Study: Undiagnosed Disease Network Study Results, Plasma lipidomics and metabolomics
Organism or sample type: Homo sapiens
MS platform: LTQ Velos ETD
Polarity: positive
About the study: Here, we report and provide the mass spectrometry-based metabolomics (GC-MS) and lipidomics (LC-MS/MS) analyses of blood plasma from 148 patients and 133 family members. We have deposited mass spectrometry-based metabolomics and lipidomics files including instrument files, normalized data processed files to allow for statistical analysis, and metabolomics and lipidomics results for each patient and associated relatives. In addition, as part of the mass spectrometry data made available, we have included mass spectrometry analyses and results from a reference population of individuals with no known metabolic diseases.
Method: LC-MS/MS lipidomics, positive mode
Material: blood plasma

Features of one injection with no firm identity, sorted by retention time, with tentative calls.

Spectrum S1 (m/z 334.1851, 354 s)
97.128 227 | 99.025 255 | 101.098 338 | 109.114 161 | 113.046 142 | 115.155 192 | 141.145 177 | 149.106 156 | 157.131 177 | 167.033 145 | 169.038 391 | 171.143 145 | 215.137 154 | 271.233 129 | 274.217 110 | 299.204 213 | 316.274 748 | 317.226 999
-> The ion is C15H28NO7+. A better scan would help confirm this. Some main peaks are unassigned, so the spectrum may be mixed.

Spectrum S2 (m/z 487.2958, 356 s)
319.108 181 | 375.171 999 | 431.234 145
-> [M+H]+ of C29H43O4P; best candidate, uncertain: CC(C)(C)c1cc2c(c(C(C)(C)C)c1)OP(=O)(O)Oc1c(cc(C(C)(C)C)cc1C(C)(C)C)C2. Class: Organic phosphoric acids and derivatives. (p = 0.53).
Annotated peaks: 431.234 C25H36O4P+ (C4H8 lost); 375.171 C21H28O4P+ (C8H16 lost); 319.108 C17H20O4P+ (C12H24 lost)
Ranked candidates for C29H43O4P [M+H]+: 53% CC(C)(C)c1cc2c(c(C(C)(C)C)c1)OP(=O)(O)Oc1c(cc(C(C)(C)C)cc1C(C)(C)C)C2; 4% CC(C)(C)c1ccc2c(C(C)(C)C)c1Cc1c(C(C)(C)C)ccc(c1C(C)(C)C)OP(=O)(O)O2; 4% COP1(=O)Oc2c(cc(C(C)(C)C)cc2C(C)(C)C)-c2cc(C(C)(C)C)cc(C(C)(C)C)c2O1; 4% CC(C)(C)c1cc2c(c(C(C)(C)C)c1)Cc1c(cc(C(C)(C)C)cc1C(C)(C)C)OP(=O)(O)O2; 35% not listed

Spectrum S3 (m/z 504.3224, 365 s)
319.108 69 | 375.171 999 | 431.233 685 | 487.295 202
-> Tentative composition C29H47NO4P+. (p = 0.59).
Annotated peaks: 487.295 C29H44O4P+ (NH3 lost); 431.233 C25H36O4P+ (C4H11N lost); 375.171 C21H28O4P+ (C8H19N lost); 319.108 C17H20O4P+ (C12H27N lost)
Ranked candidates for C29H43O4P [M+NH4]+: 47% CC(C)(C)c1cc2c(c(C(C)(C)C)c1)OP(=O)(O)Oc1c(cc(C(C)(C)C)cc1C(C)(C)C)C2; 53% not listed

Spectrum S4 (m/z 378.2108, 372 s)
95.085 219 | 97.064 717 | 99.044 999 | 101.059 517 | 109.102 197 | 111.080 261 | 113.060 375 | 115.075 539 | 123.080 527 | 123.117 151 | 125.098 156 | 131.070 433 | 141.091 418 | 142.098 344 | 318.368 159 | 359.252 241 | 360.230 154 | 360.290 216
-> Tentative composition C17H32NO8+. The call may need more than this one scan. (p = 0.54).
Annotated peaks: 141.091 C8H13O2+; 131.070 C6H11O3+; 123.117 C9H15+; 123.080 C8H11O+; 115.075 C6H11O2+; 113.060 C6H9O2+; 111.080 C7H11O+; 109.102 C8H13+; 101.059 C5H9O2+; 99.044 C5H7O2+; 97.064 C6H9O+; 95.085 C7H11+

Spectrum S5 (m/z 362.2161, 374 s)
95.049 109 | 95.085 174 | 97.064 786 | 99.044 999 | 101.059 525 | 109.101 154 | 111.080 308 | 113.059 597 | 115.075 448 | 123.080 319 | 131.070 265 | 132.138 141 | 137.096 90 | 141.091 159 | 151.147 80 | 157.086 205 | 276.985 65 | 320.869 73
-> Likely formula C17H28O7 ([M+NH4]+, ion C17H32NO7+). (p = 0.80).
Annotated peaks: 157.086 C8H13O3+; 141.091 C8H13O2+; 137.096 C9H13O+; 131.070 C6H11O3+; 123.080 C8H11O+; 115.075 C6H11O2+; 113.059 C6H9O2+; 111.080 C7H11O+; 109.101 C8H13+; 101.059 C5H9O2+; 99.044 C5H7O2+; 97.064 C6H9O+; 95.085 C7H11+; 95.049 C6H7O+

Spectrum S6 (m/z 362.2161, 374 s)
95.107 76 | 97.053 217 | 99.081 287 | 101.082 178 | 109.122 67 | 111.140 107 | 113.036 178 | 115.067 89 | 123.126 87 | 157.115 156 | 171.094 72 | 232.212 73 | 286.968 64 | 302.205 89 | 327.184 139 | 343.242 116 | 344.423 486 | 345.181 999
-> The ion is C17H32NO7+. A better scan would help confirm this.

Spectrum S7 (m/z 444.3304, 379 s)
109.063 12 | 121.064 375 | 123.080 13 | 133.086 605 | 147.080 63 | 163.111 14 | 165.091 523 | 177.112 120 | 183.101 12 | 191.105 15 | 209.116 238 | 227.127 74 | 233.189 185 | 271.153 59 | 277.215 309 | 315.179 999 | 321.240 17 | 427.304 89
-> Likely CC(C)(C)CC(C)(C)c1ccc(OCCOCCOCCOCCOCCO)cc1 (C24H42O6, [M+NH4]+). Class: Benzene and substituted derivatives. (p = 0.71).
Annotated peaks: 427.304 C24H43O6+ (NH3 lost); 315.179 C16H27O6+ from *c1ccc(OCCOCCOCCOCCOCCO)cc1; 271.153 C14H23O5+ (C10H23NO lost); 233.189 C16H25O+ from *CCOc1ccc(C(C)(C)CC(C)(C)C)cc1; 227.127 C12H19O4+; 209.116 C12H17O3+; 165.091 C10H13O2+; 147.080 C10H11O+; 121.064 C8H9O+
Ranked candidates for C24H42O6 [M+NH4]+: 71% CC(C)(C)CC(C)(C)c1ccc(OCCOCCOCCOCCOCCO)cc1; 4% CCCCCC(C)(C)c1ccc(OCCOCCOCCOCCOCCO)cc1; 25% not listed

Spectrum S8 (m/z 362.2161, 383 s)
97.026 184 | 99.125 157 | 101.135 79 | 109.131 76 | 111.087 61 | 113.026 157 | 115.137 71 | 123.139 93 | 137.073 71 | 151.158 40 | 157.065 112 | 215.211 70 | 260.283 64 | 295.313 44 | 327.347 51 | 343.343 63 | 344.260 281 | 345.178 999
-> The ion is C17H32NO7+. A better scan would help confirm this.

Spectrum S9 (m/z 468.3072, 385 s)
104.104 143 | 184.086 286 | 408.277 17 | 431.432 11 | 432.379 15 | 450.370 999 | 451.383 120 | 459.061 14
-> Tentative composition C22H47NO7P+. A better scan would help confirm this. Some main peaks are unassigned, so the spectrum may be mixed.

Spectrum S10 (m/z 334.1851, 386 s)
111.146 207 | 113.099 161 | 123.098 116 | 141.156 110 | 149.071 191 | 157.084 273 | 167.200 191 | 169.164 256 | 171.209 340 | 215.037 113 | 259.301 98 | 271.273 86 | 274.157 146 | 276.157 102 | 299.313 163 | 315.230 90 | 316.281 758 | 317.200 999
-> The ion is C15H28NO7+. A better scan would help confirm this. Some main peaks are unassigned, so the spectrum may be mixed.

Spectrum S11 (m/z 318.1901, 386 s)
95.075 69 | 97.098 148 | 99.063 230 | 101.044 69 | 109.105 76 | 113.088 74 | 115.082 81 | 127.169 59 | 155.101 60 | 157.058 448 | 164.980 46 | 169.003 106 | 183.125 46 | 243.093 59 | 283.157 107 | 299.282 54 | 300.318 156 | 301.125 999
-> The ion is C15H28NO6+. A better scan would help confirm this. Some main peaks are unassigned, so the spectrum may be mixed.

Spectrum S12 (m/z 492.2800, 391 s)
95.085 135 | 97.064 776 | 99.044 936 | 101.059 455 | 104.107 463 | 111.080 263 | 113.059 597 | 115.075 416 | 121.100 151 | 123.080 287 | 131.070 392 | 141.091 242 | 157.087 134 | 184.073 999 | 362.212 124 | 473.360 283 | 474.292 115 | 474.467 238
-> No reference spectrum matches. No formula scored well. By mass alone: 141.091 C8H13O2+, 131.070 C6H11O3+, 123.080 C8H11O+, 121.100 C9H13+, 115.075 C6H11O2+, 113.059 C6H9O2+, 111.080 C7H11O+, 104.107 C5H14NO+, 101.059 C5H9O2+, 99.044 C5H7O2+, 97.064 C6H9O+, 95.085 C7H11+.

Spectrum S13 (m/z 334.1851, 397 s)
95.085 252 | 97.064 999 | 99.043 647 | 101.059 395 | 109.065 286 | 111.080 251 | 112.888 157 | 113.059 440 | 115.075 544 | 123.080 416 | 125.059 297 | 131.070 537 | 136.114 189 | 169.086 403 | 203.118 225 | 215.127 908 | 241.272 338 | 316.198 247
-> Likely formula C15H24O7 ([M+NH4]+, ion C15H28NO7+). A better scan would help confirm this. (p = 0.75).
Annotated peaks: 215.127 C11H19O4+ (C4H9NO3 lost); 169.086 C9H13O3+ (C6H15NO4 lost); 131.070 C6H11O3+; 125.059 C7H9O2+; 123.080 C8H11O+; 115.075 C6H11O2+; 113.059 C6H9O2+; 111.080 C7H11O+; 109.065 C7H9O+; 101.059 C5H9O2+; 99.043 C5H7O2+; 97.064 C6H9O+; 95.085 C7H11+

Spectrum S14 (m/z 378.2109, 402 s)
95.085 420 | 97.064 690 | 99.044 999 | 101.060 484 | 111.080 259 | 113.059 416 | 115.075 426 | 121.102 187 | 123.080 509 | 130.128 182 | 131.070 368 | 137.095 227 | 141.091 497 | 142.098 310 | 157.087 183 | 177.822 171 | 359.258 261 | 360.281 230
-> Tentative composition C17H32NO8+. The call may need more than this one scan. (p = 0.60).
Annotated peaks: 141.091 C8H13O2+; 137.095 C9H13O+; 131.070 C6H11O3+; 123.080 C8H11O+; 121.102 C9H13+; 115.075 C6H11O2+; 113.059 C6H9O2+; 111.080 C7H11O+; 101.060 C5H9O2+; 99.044 C5H7O2+; 97.064 C6H9O+; 95.085 C7H11+

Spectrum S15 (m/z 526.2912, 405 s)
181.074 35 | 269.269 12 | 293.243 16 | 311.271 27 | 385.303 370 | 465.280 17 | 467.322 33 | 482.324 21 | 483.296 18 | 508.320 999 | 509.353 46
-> The ion is C27H45NO7P+. A better scan would help confirm this.

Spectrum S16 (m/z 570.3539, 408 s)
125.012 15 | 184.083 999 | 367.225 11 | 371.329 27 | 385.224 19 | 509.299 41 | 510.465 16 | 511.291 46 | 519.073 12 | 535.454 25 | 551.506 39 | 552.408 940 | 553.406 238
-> Tentative composition C30H53NO7P+. A better scan would help confirm this. Some main peaks are unassigned, so the spectrum may be mixed.

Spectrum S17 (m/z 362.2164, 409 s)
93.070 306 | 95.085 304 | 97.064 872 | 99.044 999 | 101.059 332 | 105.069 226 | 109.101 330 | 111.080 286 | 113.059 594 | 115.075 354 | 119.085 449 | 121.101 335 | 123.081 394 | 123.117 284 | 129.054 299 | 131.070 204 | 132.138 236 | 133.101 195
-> Tentative composition C17H32NO7+. (p = 0.59).
Annotated peaks: 133.101 C10H13+; 131.070 C6H11O3+; 129.054 C6H9O3+; 123.117 C9H15+; 123.081 C8H11O+; 121.101 C9H13+; 119.085 C9H11+; 115.075 C6H11O2+; 113.059 C6H9O2+; 111.080 C7H11O+; 109.101 C8H13+; 105.069 C8H9+; 101.059 C5H9O2+; 99.044 C5H7O2+; 97.064 C6H9O+; 95.085 C7H11+; 93.070 C7H9+

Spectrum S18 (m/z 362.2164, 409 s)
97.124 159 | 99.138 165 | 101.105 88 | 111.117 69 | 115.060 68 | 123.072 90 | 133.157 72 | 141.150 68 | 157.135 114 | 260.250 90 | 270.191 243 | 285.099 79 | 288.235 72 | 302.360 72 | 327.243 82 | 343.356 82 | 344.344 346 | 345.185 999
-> Tentative composition C17H32NO7+. A better scan would help confirm this.

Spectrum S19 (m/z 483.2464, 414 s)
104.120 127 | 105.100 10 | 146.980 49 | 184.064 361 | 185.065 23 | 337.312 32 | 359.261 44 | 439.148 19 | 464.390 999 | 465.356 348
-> Tentative composition C23H41NaO7P+. This ion alone may not settle the call. Some main peaks are unassigned, so the spectrum may be mixed.

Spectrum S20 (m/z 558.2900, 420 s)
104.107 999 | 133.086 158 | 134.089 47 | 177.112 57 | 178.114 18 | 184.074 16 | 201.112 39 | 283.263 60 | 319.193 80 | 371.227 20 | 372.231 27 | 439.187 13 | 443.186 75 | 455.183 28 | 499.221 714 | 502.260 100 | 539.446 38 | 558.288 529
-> Tentative composition C28H40N5O7+. The call may need more than this one scan. (p = 0.67).
Annotated peaks: 558.288 precursor; 283.263 C18H35O2+; 104.107 C5H14NO+

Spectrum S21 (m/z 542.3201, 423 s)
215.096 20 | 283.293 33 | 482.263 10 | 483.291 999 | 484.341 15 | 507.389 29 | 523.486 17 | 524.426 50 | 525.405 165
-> The ion is C26H50NNaO7P+. A better scan would help confirm this.

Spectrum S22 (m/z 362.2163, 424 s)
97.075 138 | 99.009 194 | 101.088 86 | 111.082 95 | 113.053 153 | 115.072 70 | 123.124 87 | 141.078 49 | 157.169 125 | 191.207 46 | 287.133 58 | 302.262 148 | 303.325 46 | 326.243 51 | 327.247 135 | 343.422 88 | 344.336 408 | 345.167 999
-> The ion is C17H32NO7+. A better scan would help confirm this. Some main peaks are unassigned, so the spectrum may be mixed.

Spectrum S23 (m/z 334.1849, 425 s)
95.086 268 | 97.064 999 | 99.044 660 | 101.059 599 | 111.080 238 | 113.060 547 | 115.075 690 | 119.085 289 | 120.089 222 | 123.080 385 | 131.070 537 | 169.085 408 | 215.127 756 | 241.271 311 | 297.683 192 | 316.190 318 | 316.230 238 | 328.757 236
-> Likely formula C15H24O7 ([M+NH4]+, ion C15H28NO7+). A better scan would help confirm this. (p = 0.75).
Annotated peaks: 215.127 C11H19O4+ (C4H9NO3 lost); 169.085 C9H13O3+ (C6H15NO4 lost); 131.070 C6H11O3+; 123.080 C8H11O+; 119.085 C9H11+; 115.075 C6H11O2+; 113.060 C6H9O2+; 111.080 C7H11O+; 101.059 C5H9O2+; 99.044 C5H7O2+; 97.064 C6H9O+; 95.086 C7H11+

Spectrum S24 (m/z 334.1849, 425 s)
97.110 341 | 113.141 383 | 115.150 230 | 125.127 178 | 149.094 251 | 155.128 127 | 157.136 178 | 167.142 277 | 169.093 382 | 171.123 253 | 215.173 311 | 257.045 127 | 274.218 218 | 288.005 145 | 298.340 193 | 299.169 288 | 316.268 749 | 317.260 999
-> The ion is C15H28NO7+. A better scan would help confirm this.

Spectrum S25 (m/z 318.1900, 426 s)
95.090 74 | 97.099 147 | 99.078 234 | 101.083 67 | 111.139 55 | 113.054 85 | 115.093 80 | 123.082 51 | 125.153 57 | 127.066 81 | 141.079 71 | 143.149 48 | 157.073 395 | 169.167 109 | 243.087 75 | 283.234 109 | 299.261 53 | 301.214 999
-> The ion is C15H28NO6+. A better scan would help confirm this. Some main peaks are unassigned, so the spectrum may be mixed.
